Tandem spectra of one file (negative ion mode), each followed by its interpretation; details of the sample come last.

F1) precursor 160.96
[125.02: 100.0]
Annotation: Best ion formula, uncertain: C6H3Cl2O-. May be an in-source fragment. Retention 26.6 min. Energy setting: 35.

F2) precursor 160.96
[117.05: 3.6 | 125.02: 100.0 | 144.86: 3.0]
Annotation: Best ion formula, uncertain: C6H3Cl2O-. May be an in-source fragment. Retention 26.6 min. Energy setting: 35.

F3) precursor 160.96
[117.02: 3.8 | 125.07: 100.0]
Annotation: Best ion formula, uncertain: C6H3Cl2O-. May be an in-source fragment. Retention 26.7 min. Energy setting: 35.

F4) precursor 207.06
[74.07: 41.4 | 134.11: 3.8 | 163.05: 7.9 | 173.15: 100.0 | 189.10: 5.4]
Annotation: Best ion formula, uncertain: C10H11N2OS-. May be an in-source fragment. Retention 26.7 min. Energy setting: 35.

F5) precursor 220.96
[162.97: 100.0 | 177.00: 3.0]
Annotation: Best ion formula, uncertain: C8H5Cl2O3-. The selected precursor is its M+2 isotope peak. Retention 26.7 min. Energy setting: 35.

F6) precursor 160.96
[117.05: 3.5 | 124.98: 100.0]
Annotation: Best ion formula, uncertain: C6H3Cl2O-. May be an in-source fragment. Estimated probability 0.69. Retention 26.7 min. Energy setting: 35.

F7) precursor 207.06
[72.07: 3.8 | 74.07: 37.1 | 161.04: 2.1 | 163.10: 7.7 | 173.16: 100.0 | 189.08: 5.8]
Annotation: Best ion formula, uncertain: C10H11N2OS-. May be an in-source fragment. Retention 26.7 min. Energy setting: 35.

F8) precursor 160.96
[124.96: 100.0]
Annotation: Best ion formula, uncertain: C6H3Cl2O-. May be an in-source fragment. Retention 26.7 min. Energy setting: 35.

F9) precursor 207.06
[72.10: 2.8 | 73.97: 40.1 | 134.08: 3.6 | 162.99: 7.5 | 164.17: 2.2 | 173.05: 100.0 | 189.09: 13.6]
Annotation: Best ion formula, uncertain: C10H11N2OS-. May be an in-source fragment. Retention 26.7 min. Energy setting: 35.

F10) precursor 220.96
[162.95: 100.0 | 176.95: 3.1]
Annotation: Composition C8H5Cl2O3-; not identified further. The selected precursor is its M+2 isotope peak. Retention 26.7 min. Energy setting: 35.

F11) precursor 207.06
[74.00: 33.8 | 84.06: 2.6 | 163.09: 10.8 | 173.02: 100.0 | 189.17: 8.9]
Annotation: Best ion formula, uncertain: C10H11N2OS-. May be an in-source fragment. Retention 26.8 min. Energy setting: 35.

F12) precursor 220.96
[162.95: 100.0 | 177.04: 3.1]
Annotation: Composition C8H5Cl2O3-; not identified further. The selected precursor is its M+2 isotope peak. Retention 26.8 min. Energy setting: 35.

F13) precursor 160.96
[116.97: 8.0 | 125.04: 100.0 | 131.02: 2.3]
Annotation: Best ion formula, uncertain: C6H3Cl2O-. May be an in-source fragment. Retention 26.8 min. Energy setting: 35.

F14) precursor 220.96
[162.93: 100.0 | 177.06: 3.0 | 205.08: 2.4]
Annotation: Composition C8H5Cl2O3-; not identified further. The selected precursor is its M+2 isotope peak. Retention 26.8 min. Energy setting: 35.

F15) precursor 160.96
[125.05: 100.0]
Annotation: Best ion formula, uncertain: C6H3Cl2O-. May be an in-source fragment. Retention 26.8 min. Energy setting: 35.

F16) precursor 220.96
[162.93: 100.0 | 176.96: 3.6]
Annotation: Composition C8H5Cl2O3-; not identified further. The selected precursor is its M+2 isotope peak. Retention 26.8 min. Energy setting: 35.

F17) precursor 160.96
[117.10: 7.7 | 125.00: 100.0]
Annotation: Composition C6H3Cl2O-; not identified further. May be an in-source fragment. Retention 26.8 min. Energy setting: 35.

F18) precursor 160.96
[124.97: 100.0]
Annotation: Best ion formula, uncertain: C6H3Cl2O-. May be an in-source fragment. Retention 26.9 min. Energy setting: 35.

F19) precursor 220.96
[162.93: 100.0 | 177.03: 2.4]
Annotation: Composition C8H5Cl2O3-; not identified further. The selected precursor is its M+2 isotope peak. Retention 26.9 min. Energy setting: 35.

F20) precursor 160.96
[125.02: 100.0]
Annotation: Best ion formula, uncertain: C6H3Cl2O-. May be an in-source fragment. Retention 26.9 min. Energy setting: 35.

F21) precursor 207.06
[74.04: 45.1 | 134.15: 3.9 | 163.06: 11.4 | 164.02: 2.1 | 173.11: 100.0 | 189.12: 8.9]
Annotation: Best ion formula, uncertain: C10H11N2OS-. May be an in-source fragment. Retention 26.9 min. Energy setting: 35.

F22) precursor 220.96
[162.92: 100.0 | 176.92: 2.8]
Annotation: Best ion formula, uncertain: C8H5Cl2O3-. The selected precursor is its M+2 isotope peak. Retention 27.0 min. Energy setting: 35.

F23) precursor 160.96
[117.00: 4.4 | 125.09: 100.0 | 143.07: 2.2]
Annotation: Best ion formula, uncertain: C6H3Cl2O-. May be an in-source fragment. Retention 27.0 min. Energy setting: 35.

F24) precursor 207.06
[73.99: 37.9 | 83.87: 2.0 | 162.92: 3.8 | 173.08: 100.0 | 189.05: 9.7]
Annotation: Best ion formula, uncertain: C10H11N2OS-. May be an in-source fragment. Retention 27.0 min. Energy setting: 35.

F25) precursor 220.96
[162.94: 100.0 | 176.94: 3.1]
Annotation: [M-H]- of C8H6Cl2O3; best candidate, uncertain: 2,4-Dichlorophenoxyacetic acid, O=C(O)COc1ccc(Cl)cc1Cl. Likely class: Benzene and substituted derivatives. The selected precursor is its M+2 isotope peak. Estimated probability 0.62. Retention 27.0 min. Energy setting: 35.

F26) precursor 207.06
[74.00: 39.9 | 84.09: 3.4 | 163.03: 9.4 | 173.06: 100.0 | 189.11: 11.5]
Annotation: Best ion formula, uncertain: C10H11N2OS-. May be an in-source fragment. Retention 27.0 min. Energy setting: 35.

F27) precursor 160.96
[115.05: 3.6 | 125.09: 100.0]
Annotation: Best ion formula, uncertain: C6H3Cl2O-. May be an in-source fragment. Retention 27.0 min. Energy setting: 35.

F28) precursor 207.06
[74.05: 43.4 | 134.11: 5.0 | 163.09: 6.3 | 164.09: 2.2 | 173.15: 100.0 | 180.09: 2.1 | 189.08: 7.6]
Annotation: Best ion formula, uncertain: C10H11N2OS-. May be an in-source fragment. Retention 27.1 min. Energy setting: 35.

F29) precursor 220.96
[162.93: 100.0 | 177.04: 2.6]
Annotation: Reads as inorganic or metal-containing ion. Estimated probability 0.80. Retention 27.1 min. Energy setting: 35.

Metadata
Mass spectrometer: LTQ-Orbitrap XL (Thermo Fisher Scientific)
Sample metadata: a blank or control run
Title: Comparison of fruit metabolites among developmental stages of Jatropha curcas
